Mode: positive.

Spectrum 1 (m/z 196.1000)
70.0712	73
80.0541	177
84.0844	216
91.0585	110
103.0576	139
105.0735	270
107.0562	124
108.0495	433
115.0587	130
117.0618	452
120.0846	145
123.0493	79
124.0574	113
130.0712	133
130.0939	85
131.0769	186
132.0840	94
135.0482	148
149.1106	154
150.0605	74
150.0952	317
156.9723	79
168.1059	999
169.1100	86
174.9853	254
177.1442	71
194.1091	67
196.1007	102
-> Losses from the precursor: CO to 168.1059, CH2O2 to 150.0952. No confident formula. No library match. RT = 1.0 min

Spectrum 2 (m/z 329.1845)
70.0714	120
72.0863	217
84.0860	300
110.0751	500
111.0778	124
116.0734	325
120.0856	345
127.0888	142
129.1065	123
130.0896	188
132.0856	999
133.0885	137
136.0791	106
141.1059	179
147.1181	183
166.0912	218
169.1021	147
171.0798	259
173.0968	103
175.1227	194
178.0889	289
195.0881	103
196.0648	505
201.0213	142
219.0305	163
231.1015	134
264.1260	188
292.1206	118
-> Tentative composition C17H26N2NaO3+. Another ion of the same compound would help confirm this. RT = 1.0 min

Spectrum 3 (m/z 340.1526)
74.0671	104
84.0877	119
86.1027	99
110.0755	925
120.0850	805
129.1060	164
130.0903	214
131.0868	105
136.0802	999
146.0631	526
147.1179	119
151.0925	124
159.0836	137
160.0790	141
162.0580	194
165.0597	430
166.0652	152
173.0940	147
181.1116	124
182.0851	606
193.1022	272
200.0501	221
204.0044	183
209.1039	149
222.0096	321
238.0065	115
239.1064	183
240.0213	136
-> No confident formula. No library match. RT = 1.2 min

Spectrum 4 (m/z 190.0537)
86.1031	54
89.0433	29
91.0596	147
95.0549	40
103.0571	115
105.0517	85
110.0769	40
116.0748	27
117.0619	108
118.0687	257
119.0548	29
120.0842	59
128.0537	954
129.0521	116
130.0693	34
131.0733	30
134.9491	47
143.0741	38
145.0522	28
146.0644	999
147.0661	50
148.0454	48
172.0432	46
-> Losses from the precursor: CO2 to 146.0644. Ranked ion formulas (unconfirmed): C7H12NO3S+ (59% of fragment height). The first would be C7H11NO3S as [M+H]+. Under C7H12NO3S+: assigned ions: 172.0432 C7H10NO2S+, 146.0644 C6H12NOS+, 128.0537 C6H10NS+, 118.0687 C5H12NS+, 103.0571 C5H11S+, 91.0596 C4H11S+. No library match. RT = 1.2 min

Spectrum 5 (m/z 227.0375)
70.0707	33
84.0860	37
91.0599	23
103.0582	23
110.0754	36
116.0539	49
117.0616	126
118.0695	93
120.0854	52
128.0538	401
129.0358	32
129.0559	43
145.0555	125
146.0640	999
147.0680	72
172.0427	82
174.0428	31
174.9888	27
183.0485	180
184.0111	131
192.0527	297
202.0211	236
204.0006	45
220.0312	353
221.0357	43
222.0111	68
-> Reads as calcium adduct ion (CaC8H10N3ONa+). RT = 1.2 min

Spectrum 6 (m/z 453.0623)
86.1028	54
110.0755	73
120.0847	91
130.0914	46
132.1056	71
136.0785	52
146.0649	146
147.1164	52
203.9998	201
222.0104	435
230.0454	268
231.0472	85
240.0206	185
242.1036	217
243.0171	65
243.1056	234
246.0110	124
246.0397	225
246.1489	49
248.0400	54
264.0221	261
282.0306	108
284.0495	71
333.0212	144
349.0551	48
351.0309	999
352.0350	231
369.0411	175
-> Ranked ion formulas (unconfirmed): C18H17N2O10S+ (94% of fragment height). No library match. RT = 1.2 min

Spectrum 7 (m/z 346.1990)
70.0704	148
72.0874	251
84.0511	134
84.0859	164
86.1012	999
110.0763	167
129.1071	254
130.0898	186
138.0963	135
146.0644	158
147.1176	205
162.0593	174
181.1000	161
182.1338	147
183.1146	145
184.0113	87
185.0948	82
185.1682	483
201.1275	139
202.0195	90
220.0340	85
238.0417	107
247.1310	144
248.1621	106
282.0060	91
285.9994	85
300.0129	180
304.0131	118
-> Composition C15H28N3O6+; not identified further. This scan alone may not settle the call. Much of the strong signal is not assigned to this ion. RT = 1.4 min

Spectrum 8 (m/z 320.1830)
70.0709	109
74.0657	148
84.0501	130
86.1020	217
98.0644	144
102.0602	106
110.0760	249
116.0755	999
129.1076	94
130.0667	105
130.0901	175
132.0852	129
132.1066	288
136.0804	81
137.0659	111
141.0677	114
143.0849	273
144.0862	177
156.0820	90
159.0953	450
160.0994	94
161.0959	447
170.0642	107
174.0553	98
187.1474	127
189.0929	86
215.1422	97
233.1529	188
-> Ranked ion formulas (unconfirmed): C15H31NO2PS+ (52% of fragment height). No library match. RT = 1.6 min

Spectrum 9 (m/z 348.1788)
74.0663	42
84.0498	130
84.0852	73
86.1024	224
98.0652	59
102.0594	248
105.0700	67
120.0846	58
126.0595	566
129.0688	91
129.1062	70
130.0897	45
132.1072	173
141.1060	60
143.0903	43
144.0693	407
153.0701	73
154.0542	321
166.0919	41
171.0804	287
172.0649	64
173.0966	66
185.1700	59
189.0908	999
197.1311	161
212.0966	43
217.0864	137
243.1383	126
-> [M+H]+ of C14H25N3O7; a weak lead is Ser-Glu-Ile, CCC(C)C(NC(=O)C(CCC(=O)O)NC(=O)C(N)CO)C(=O)O or something close to it. RT = 1.9 min.
Annotated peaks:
  105.0700: C8H9+
  153.0701: C12H9+
  173.0966: C12H13O+
  197.1311: C10H17N2O2+
  217.0864: C13H13O3+
Possible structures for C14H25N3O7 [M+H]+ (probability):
  Ser-Glu-Leu, CC(C)CC(NC(=O)C(CCC(=O)O)NC(=O)C(N)CO)C(=O)O: 12%
  Ser-Glu-Ile, CCC(C)C(NC(=O)C(CCC(=O)O)NC(=O)C(N)CO)C(=O)O: 10%
  not listed: 78%

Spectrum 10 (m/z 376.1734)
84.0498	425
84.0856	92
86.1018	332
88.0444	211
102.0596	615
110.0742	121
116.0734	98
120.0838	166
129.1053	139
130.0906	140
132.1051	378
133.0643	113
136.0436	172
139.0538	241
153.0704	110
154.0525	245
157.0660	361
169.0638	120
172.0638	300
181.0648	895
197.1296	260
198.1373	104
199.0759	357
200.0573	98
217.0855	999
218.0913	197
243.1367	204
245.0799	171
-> No confident formula. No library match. RT = 2.2 min

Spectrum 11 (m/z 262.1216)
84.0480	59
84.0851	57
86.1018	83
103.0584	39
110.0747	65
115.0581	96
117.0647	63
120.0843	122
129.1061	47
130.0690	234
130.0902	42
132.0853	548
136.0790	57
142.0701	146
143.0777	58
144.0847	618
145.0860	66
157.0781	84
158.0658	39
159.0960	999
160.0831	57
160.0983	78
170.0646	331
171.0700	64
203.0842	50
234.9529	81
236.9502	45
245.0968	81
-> Ranked ion formulas (unconfirmed): C10H20N3O3S+ (80% of fragment height). The first would be C10H19N3O3S as [M+H]+. Under C10H20N3O3S+: fragment formulas: 245.0968 C10H17N2O3S+, 203.0842 C8H15N2O2S+, 170.0646 C8H12NOS+, 159.0960 C7H15N2S+, 157.0781 C10H9N2+, 144.0847 C7H14NS+, 142.0701 C7H12NS+, 136.0790 C5H14NOS+, 132.0853 C6H14NS+, 130.0690 C6H12NS+, 120.0843 C5H14NS+, 115.0581 C6H11S+. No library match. RT = 2.3 min

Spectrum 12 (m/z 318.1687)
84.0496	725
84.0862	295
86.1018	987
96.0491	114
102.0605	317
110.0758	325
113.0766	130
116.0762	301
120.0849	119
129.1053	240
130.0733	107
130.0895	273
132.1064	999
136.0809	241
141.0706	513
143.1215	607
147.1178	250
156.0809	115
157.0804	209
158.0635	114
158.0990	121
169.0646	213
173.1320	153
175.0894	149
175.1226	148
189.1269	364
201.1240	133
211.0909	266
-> Losses from the precursor: C5H7NO3 to 189.1269. No confident formula. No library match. RT = 2.3 min

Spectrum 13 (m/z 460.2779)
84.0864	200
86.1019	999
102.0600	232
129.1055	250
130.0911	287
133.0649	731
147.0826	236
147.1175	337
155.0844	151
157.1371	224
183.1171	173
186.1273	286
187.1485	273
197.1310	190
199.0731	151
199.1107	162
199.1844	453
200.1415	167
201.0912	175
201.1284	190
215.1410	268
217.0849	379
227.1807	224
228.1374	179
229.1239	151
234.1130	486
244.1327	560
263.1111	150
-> Tentative composition C20H38N5O7+. Another ion of the same compound would help confirm this. RT = 2.5 min.
Annotated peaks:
  133.0649: C9H9O+
  147.0826: C10H11O+
  147.1175: C11H15+
  183.1171: C14H15+
  186.1273: C13H16N+
  187.1485: C14H19+
  197.1310: C10H17N2O2+
  199.0731: C8H11N2O4+
  199.1107: C9H15N2O3+
  200.1415: C9H18N3O2+
  201.0912: C13H13O2+
  201.1284: C14H17O+
  215.1410: C10H19N2O3+
  217.0849: C8H13N2O5+
  227.1807: C17H23+
  229.1239: C15H17O2+
  234.1130: C13H16NO3+

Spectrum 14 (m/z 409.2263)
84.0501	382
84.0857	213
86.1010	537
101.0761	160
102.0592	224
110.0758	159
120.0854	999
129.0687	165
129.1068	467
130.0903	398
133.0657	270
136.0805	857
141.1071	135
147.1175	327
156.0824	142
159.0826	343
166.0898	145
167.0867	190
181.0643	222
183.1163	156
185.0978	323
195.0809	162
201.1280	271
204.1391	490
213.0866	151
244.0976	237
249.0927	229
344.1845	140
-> No confident formula. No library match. RT = 2.5 min

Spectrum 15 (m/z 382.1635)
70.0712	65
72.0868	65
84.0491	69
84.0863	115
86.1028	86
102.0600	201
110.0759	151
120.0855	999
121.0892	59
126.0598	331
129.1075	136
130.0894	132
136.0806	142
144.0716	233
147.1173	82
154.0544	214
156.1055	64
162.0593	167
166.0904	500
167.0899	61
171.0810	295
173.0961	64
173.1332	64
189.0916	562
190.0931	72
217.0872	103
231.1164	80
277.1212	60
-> Tentative composition C17H24N3O7+. This scan alone may not settle the call. RT = 2.6 min

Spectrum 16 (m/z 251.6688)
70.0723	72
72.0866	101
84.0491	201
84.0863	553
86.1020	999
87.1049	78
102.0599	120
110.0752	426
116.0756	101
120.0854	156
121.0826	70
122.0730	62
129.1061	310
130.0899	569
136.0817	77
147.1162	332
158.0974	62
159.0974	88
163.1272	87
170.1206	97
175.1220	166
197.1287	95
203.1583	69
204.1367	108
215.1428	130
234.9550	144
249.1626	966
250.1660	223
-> No confident formula. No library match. RT = 2.8 min

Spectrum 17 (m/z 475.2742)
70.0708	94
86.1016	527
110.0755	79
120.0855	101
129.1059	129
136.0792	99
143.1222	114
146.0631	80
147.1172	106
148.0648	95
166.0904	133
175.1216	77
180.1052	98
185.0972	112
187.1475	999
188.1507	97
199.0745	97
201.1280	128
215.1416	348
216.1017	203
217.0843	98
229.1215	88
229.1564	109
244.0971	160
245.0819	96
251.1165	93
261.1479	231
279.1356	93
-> C21H39N4O8+; most likely C21H38N4O8 as [M+H]+. No structure assigned. This scan alone may not settle the call. RT = 3.0 min.
Annotated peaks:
  147.1172: C11H15+
  185.0972: C13H13O+
  187.1475: C14H19+
  201.1280: C14H17O+
  215.1416: C10H19N2O3+
  217.0843: C8H13N2O5+
  229.1215: C10H17N2O4+
  229.1564: C11H21N2O3+
  244.0971: C14H14NO3+

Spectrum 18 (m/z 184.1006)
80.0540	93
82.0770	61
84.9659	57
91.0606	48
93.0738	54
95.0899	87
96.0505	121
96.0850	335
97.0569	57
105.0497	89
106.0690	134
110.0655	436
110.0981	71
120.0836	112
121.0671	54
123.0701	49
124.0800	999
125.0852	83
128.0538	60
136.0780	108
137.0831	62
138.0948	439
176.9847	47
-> Losses from the precursor: CH2O2 to 138.0948, C2H4O2 to 124.0800, CH2O2 + H2O to 120.0836. No confident formula. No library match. RT = 3.2 min

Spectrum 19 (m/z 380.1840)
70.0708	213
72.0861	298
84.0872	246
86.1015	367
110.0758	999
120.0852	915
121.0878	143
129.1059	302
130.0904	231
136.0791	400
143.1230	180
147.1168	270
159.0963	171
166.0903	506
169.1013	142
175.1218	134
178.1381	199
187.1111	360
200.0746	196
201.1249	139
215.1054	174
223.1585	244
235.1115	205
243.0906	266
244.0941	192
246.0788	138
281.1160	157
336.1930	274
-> Losses from the precursor: CO2 to 336.1930. No confident formula. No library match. RT = 3.2 min

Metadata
Sample origin: Mus musculus
Acquired on: impact
Method: LC-MS C18 positive ESI, maXis Impact
Health: healthy
Extract: 50% methanol
Treatment: uninfected control
Time: day 90 post-infection
Infection phase: post
Material: feces
Latitude and longitude as deposited: 32.84 N, 117.26 W
